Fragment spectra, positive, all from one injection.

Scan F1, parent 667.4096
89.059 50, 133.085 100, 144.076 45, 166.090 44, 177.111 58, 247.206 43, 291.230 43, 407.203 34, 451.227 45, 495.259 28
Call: Fragments with one fitting formula: 89.059 C4H9O2+. No confident formula. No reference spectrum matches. Retention time: 6.9 min.

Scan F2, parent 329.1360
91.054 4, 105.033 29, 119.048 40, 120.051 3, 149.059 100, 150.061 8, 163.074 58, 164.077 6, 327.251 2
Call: [M+H]+ of C19H20O5; best candidate, uncertain: 2-(2-benzoyloxyethoxy)ethyl 4-methylbenzoate, Cc1ccc(C(=O)OCCOCCOC(=O)c2ccccc2)cc1. Confidence 0.62. Retention time: 6.4 min.
Ranked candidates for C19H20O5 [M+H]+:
  2-(2-benzoyloxyethoxy)ethyl 4-methylbenzoate, Cc1ccc(C(=O)OCCOCCOC(=O)c2ccccc2)cc1: 0.62
  something else: 0.38
Peaks:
  105.033 C7H5O+
  119.048 C8H7O+
  149.059 C9H9O2+
  163.074 C10H11O2+

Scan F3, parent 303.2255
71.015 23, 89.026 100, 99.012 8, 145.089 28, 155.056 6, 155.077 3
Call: Tentative formulas, best first: C15H31N2O4+, score 0.11. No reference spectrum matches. Retention time: 7.4 min.

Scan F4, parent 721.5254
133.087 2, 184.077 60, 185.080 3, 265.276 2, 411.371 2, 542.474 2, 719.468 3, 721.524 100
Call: Ion formula probably C40H74NaO9+. This ion alone may not settle the call. Retention time: 8.0 min.

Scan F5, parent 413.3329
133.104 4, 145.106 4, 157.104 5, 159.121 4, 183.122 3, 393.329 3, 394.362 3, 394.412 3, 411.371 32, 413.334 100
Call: No confident formula. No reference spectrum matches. Retention time: 8.0 min.

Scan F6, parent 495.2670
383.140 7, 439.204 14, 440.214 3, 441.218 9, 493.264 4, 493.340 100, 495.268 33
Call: Ion formula probably C30H40O4P+. A better scan would help confirm this. Some main peaks are unassigned, so the spectrum may be mixed. Retention time: 8.1 min.

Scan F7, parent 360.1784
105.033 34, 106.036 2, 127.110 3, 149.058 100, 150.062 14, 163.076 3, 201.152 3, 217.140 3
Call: The ion is C20H26NO5+. A better scan would help confirm this. Confidence 0.95. Retention time: 6.0 min.
Peaks:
  105.033 C7H5O+
  149.058 C9H9O2+

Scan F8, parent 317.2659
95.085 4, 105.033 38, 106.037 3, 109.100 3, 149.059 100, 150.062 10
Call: Ion C18H37O4+, likely [M+H]+ of C18H36O4; structure open. Retention time: 6.2 min.

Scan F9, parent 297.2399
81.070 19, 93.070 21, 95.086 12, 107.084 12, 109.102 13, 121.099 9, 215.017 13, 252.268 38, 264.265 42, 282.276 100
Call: Ion formula probably C18H33O3+. A better scan would help confirm this. Some main peaks are unassigned, so the spectrum may be mixed. Retention time: 6.3 min.

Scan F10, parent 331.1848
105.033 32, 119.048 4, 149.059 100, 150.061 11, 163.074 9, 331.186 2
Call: [M+Na]+ of C18H28O4; best candidate, uncertain: 2-(2-heptoxyethoxy)ethyl benzoate, CCCCCCCOCCOCCOC(=O)c1ccccc1. Confidence 0.58. Retention time: 6.4 min.
Ranked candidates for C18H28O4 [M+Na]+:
  2-(2-heptoxyethoxy)ethyl benzoate, CCCCCCCOCCOCCOC(=O)c1ccccc1: 0.58
  something else: 0.42
Peaks:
  105.033 C7H5O+
  119.048 C8H7O+
  149.059 C9H9O2+
  331.186 C18H28NaO4+ (precursor)

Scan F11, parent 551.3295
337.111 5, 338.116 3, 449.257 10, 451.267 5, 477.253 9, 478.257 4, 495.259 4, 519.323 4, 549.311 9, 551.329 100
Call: Ion C33H44FN2O4+, likely [M+H]+ of C33H43FN2O4; structure open. A better scan would help confirm this. Confidence 0.70. Retention time: 8.5 min.
Ranked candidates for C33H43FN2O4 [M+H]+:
  Cc1nc2c(cc(C3CCC(C)(C)CC3)n2C)c(-c2cc(F)c3c(c2C)CCCO3)c1C(OC(C)(C)C)C(=O)O: 0.27
  something else: 0.73
Peaks:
  338.116 C20H17FNO3+
  477.253 C29H34FN2O3+ (C4H10O lost)
  495.259 C29H36FN2O4+ (C4H8 lost)
  519.323 C32H43N2O4+ (CHF lost)
  551.329 C33H44FN2O4+ (precursor)

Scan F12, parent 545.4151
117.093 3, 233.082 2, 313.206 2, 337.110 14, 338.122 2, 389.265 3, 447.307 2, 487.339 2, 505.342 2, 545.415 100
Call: Ion formula probably C32H58NaO5+. This ion alone may not settle the call. Retention time: 7.9 min.

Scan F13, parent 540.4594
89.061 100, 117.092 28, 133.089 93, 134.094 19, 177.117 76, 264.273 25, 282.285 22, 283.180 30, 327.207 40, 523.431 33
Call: Ion formula probably C32H62NO5+. A better scan would help confirm this. Some main peaks are unassigned, so the spectrum may be mixed. Retention time: 7.9 min.

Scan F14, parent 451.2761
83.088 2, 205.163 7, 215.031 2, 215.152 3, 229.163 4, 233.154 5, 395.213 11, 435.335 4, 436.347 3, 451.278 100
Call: Ion formula probably C27H40NaO4+. This ion alone may not settle the call. Retention time: 7.9 min.

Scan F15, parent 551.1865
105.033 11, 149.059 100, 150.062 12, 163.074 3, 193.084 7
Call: Ion formula probably C30H31O10+. A better scan would help confirm this. Confidence 0.81. Retention time: 6.7 min.
Peaks:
  105.033 C7H5O+
  149.059 C9H9O2+
  193.084 C11H13O3+

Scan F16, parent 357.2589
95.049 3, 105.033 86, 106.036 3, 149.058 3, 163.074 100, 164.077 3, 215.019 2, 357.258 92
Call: Tentative formulas, best first: C20H37O5+, score 0.28; C18H38NaO5+, score 0.09. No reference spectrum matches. Retention time: 6.6 min.

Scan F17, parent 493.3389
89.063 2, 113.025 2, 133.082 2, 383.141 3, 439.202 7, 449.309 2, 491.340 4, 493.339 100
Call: Ion formula probably C29H46N2NaO3+. This ion alone may not settle the call. Retention time: 8.0 min.

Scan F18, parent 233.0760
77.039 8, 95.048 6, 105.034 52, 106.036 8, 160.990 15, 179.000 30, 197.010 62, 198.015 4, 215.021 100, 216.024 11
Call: The ion is C11H14NaO4+. This ion alone may not settle the call. Some main peaks are unassigned, so the spectrum may be mixed. Retention time: 6.7 min.

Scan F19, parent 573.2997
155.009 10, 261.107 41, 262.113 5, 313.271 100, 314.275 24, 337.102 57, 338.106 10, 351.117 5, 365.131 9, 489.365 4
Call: Tentatively the lipid LPI 16:0 (C25H49O12P, [M+H]+). A better scan would help confirm this. Confidence 0.56. Retention time: 6.4 min.
Peaks:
  155.009 C3H8O5P+
  261.107 C8H22O7P+
  313.271 C19H37O3+

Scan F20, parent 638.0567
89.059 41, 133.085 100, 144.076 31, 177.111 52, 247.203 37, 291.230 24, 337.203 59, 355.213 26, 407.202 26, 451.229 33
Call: Fragments with one fitting formula: 89.059 C4H9O2+. No confident formula. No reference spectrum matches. Retention time: 6.9 min.

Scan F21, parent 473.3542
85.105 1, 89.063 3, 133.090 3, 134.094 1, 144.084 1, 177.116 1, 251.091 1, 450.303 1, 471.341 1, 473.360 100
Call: Ion formula probably C30H49O4+. A better scan would help confirm this. Retention time: 7.4 min.

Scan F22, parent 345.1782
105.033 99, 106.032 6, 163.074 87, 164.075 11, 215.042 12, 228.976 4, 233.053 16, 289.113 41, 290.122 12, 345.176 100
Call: Ion C15H31NaO5P+, likely [M+Na]+ of C15H31O5P; structure open. Class: Organic phosphonic acids and derivatives. A better scan would help confirm this. Confidence 0.72. Retention time: 6.5 min.
Ranked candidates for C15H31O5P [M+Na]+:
  butyl 3-dibutoxyphosphorylpropanoate, CCCCOC(=O)CCP(=O)(OCCCC)OCCCC: 0.33
  butyl 2-dibutoxyphosphorylpropanoate, CCCCOC(=O)C(C)P(=O)(OCCCC)OCCCC: 0.05
  something else: 0.62
Peaks:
  105.033 C7H5O+
  163.074 C10H11O2+
  215.042 C7H13NaO4P+
  233.053 C7H15NaO5P+
  289.113 C11H23NaO5P+ (C4H8 lost)
  345.176 C15H31NaO5P+ (precursor)

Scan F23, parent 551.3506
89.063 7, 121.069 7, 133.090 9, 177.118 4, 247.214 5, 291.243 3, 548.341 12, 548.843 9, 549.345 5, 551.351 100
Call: Ion formula probably C29H52NaO8+. This ion alone may not settle the call. Retention time: 7.1 min.

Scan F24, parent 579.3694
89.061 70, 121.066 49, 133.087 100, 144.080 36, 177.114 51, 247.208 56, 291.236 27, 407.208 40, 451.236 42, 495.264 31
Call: Fragments with one fitting formula: 89.061 C4H9O2+. No confident formula. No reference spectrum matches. Retention time: 6.9 min.

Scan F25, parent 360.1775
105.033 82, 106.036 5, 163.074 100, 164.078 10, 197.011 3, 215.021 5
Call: [M+NH4]+ of C20H22O5; best candidate, uncertain: Di(propylene glycol) dibenzoate, CC(COCC(C)OC(=O)c1ccccc1)OC(=O)c1ccccc1. Class: Benzene and substituted derivatives. Confidence 0.63. Retention time: 6.9 min.
Ranked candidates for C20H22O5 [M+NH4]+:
  Di(propylene glycol) dibenzoate, CC(COCC(C)OC(=O)c1ccccc1)OC(=O)c1ccccc1: 0.63
  2-(2-benzoyloxypropoxy)propyl benzoate, CC(COC(=O)c1ccccc1)OCC(C)OC(=O)c1ccccc1: 0.14
  2-(1-benzoyloxypropan-2-yloxy)propyl benzoate, CC(COC(=O)c1ccccc1)OC(C)COC(=O)c1ccccc1: 0.06
  3-(3-benzoyloxypropoxy)propyl benzoate, O=C(OCCCOCCCOC(=O)c1ccccc1)c1ccccc1: 0.04
  something else: 0.13
Peaks:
  105.033 C7H5O+
  163.074 C10H11O2+

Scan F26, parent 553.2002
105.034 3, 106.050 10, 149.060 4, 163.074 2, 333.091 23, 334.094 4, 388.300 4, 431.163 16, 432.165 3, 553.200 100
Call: Ion C28H34NaO10+, likely [M+Na]+ of C28H34O10; structure open. Confidence 0.73. Retention time: 6.8 min.
Ranked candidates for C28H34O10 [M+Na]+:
  bis[2-(2-benzoyloxyethoxy)ethyl] hexanedioate, O=C(CCCCC(=O)OCCOCCOC(=O)c1ccccc1)OCCOCCOC(=O)c1ccccc1: 0.07
  O=C(CCC(=O)OCCOCCOC(=O)c1ccccc1)OCCCOCCCOC(=O)c1ccccc1 (in silico): 0.04
  something else: 0.89
Peaks:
  105.034 C7H5O+
  149.060 C9H9O2+
  333.091 C15H18NaO7+
  431.163 C21H28NaO8+
  553.200 C28H34NaO10+ (precursor)

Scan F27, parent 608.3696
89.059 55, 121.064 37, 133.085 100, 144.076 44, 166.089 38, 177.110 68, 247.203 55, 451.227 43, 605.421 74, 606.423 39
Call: Fragments with one fitting formula: 89.059 C4H9O2+. No confident formula. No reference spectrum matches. Retention time: 6.9 min.

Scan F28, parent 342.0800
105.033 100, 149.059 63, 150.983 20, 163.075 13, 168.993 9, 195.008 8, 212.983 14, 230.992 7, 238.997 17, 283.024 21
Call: Probably not a sample metabolite as such: calcium adduct ion, CaC17H19N2OCl+. Confidence 0.55. Retention time: 6.0 min.

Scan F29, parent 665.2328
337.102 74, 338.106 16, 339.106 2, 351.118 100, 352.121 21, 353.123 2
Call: Tentative formulas, best first: C39H37O10+, score 0.16. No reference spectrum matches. Retention time: 6.4 min.

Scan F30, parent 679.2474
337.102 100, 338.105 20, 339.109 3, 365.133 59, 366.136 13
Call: Tentative formulas, best first: C40H39O10+, score 0.18. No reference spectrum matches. Retention time: 6.6 min.

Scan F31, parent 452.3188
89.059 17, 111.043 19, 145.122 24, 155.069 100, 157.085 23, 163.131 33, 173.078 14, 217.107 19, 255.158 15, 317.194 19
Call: [M+NH4]+ of C22H42O8; best candidate, uncertain: Bis[2-(2-butoxyethoxy)ethyl] hexandioate, CCCCOCCOCCOC(=O)CCCCC(=O)OCCOCCOCCCC. Confidence 0.67. Retention time: 6.7 min.
Ranked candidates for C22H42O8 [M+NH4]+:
  Bis[2-(2-butoxyethoxy)ethyl] hexandioate, CCCCOCCOCCOC(=O)CCCCC(=O)OCCOCCOCCCC: 0.67
  bis[2-[2-(2-methylpropoxy)ethoxy]ethyl] hexanedioate, CC(C)COCCOCCOC(=O)CCCCC(=O)OCCOCCOCC(C)C: 0.05
  something else: 0.28
Peaks:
  89.059 C4H9O2+
  111.043 C6H7O2+
  145.122 C8H17O2+
  155.069 C8H11O3+
  157.085 C8H13O3+
  163.131 C8H19O3+
  217.107 C10H17O5+

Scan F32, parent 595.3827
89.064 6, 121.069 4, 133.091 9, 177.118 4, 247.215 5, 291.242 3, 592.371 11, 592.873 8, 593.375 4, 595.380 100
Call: Ion formula probably C31H56NaO9+. A better scan would help confirm this. Retention time: 7.0 min.

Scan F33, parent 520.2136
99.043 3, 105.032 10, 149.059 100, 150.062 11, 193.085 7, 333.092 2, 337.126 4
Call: Ion C26H34NO10+, likely [M+NH4]+ of C26H30O10; structure open. Class: Benzene and substituted derivatives. A better scan would help confirm this. Confidence 0.91. Retention time: 6.2 min.
Ranked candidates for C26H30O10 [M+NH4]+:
  O=C(CCC(=O)OCCOCCOC(=O)c1ccccc1)OCCOCCOC(=O)c1ccccc1 (in silico): 0.21
  something else: 0.79
Peaks:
  105.032 C7H5O+
  149.059 C9H9O2+
  193.085 C11H13O3+
  337.126 C17H21O7+

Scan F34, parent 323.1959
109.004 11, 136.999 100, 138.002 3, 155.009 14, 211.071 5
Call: [M+H]+ of C15H31O5P, probably butyl 3-dibutoxyphosphorylpropanoate, CCCCOC(=O)CCP(=O)(OCCCC)OCCCC. Class: Organic phosphonic acids and derivatives. Confidence 0.72. Retention time: 6.5 min.
Ranked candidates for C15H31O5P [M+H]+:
  butyl 3-dibutoxyphosphorylpropanoate, CCCCOC(=O)CCP(=O)(OCCCC)OCCCC: 0.72
  something else: 0.28
Peaks:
  109.004 C2H6O3P+
  136.999 C3H6O4P+
  155.009 C3H8O5P+
  211.071 C7H16O5P+

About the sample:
Organism or sample type: Homo sapiens
Acquired on: maXis
Preparation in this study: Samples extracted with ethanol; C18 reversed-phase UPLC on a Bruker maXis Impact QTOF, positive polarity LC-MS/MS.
Method: C18 RP-UPLC maXis Impact positive mode
Clinical group: healthy late preterm infant
Material: feces
Keywords: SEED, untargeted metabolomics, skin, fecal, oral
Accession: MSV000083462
